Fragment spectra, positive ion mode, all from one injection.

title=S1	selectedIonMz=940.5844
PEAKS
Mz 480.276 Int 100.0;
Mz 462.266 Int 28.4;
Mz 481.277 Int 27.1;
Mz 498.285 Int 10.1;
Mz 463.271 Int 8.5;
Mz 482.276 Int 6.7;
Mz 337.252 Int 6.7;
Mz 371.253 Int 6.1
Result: Best ion formula, uncertain: C52H82N3O12+. Class: Steroids and steroid derivatives. This ion alone may not settle the call. (p = 0.82). RT = 261 s.
Assigned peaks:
- 337.252 = C24H33O+
- 371.253 = C19H35N2O5+

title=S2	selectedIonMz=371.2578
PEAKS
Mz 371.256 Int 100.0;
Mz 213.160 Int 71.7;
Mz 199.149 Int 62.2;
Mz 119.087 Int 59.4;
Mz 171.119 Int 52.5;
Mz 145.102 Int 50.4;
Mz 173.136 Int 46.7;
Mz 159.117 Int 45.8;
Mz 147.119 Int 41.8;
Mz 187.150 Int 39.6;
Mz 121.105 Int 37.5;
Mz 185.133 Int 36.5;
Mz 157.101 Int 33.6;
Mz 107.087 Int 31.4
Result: The ion is C24H35O3+. A better scan would help confirm this. Some main peaks are unassigned, so the spectrum may be mixed. RT = 262 s

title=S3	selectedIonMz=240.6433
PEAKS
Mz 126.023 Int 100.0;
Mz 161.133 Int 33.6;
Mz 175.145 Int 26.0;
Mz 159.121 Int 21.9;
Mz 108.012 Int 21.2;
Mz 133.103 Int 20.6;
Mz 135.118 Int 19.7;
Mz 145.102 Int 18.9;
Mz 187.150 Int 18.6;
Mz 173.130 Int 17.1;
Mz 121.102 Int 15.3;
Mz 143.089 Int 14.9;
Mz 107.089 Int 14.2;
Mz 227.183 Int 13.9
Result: No confident formula. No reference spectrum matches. RT = 263 s

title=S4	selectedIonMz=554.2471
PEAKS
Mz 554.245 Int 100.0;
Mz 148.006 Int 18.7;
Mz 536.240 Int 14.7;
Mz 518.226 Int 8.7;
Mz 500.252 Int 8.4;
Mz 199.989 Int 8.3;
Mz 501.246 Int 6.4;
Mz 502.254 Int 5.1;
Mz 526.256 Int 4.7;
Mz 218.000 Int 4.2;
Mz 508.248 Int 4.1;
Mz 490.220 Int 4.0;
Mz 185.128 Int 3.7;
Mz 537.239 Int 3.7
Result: Mass differences fit H2O to 536.240, CO to 526.256, 2 H2O to 518.226. Formula candidates: C27H35F3N3O6+ (84% of fragment height). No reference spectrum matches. RT = 269 s

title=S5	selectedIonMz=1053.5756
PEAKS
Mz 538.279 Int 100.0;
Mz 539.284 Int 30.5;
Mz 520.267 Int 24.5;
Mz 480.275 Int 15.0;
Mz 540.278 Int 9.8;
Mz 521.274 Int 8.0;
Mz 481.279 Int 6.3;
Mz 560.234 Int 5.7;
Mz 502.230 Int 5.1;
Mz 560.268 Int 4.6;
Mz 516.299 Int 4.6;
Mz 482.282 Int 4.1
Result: The ion is C52H90N2NaO14S2+. Some main peaks are unassigned, so the spectrum may be mixed. RT = 269 s

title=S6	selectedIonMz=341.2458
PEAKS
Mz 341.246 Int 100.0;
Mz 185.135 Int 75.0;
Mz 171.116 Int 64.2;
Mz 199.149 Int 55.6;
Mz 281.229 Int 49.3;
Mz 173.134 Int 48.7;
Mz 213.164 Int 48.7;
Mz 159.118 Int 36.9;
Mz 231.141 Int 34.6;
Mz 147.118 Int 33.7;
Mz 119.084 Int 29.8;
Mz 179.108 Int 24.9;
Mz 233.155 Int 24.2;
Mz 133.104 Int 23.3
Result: Ion C23H33O2+, likely [M+H-2H2O]+ of C23H36O4; structure open. (p = 0.81). RT = 276 s.
Candidates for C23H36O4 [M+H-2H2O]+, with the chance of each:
- CC(CC(=O)O)C1CCC2C3C=CC4CC(O)CCC4(C)C3CC(O)C12C 0.08
- CC(CC(=O)O)C1C=CC2C3C(O)CC4CC(O)CCC4(C)C3CCC12C (in silico) 0.03
- not listed 0.89
Assigned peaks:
- 119.084 = C9H11+
- 147.118 = C11H15+
- 171.116 = C13H15+
- 173.134 = C13H17+
- 199.149 = C15H19+
- 213.164 = C16H21+
- 233.155 = C15H21O2+
- 281.229 = C21H29+
- 341.246 = precursor

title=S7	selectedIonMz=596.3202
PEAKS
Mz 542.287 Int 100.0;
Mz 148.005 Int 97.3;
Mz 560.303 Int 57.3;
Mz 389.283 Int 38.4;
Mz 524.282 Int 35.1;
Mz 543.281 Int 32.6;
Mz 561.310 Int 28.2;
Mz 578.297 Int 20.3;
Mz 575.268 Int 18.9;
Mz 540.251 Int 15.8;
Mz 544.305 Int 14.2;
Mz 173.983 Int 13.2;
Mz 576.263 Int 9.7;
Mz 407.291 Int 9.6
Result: [M+Na]+ of C29H51NO8S; a weak lead is CC(CCC(O)C(C)C(=O)NCCS(=O)(=O)O)C1CCC2C3C(O)CC4CC(O)CCC4(C)C3CC(O)C12C or something close to it. Class: Steroids and steroid derivatives. (p = 0.60). RT = 279 s.
Candidates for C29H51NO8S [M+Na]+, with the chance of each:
- CC(CCC(O)C(C)C(=O)NCCS(=O)(=O)O)C1CCC2C3C(O)CC4CC(O)CCC4(C)C3CC(O)C12C 0.20
- not listed 0.80
Assigned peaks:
- 173.983 = C3H5NNaO4S+

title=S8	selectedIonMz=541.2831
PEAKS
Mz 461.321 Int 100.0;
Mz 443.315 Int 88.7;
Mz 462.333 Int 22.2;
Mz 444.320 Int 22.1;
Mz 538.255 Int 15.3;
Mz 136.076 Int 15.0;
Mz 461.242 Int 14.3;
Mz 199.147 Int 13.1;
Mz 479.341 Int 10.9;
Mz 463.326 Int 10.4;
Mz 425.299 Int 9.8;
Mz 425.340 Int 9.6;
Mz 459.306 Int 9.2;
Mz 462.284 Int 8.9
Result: Best ion formula, uncertain: C26H46NaO8S+. (p = 0.54). RT = 282 s.
Candidates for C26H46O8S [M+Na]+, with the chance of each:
- CC(CCC(CCO)OS(=O)(=O)O)C1CCC2C3C(O)CC4CC(O)CCC4(C)C3CC(O)C12C 0.24
- not listed 0.76
Assigned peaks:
- 199.147 = C15H19+
- 443.315 = C26H44NaO4+
- 459.306 = C26H44NaO5+
- 461.321 = C26H46NaO5+

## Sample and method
Source given for the study: animalia
Instrument: maXis
Preparation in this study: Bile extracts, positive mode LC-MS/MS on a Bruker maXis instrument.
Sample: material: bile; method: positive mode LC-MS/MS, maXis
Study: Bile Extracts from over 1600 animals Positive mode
Tags: Bile Acids, Animals, Bile Salts
MassIVE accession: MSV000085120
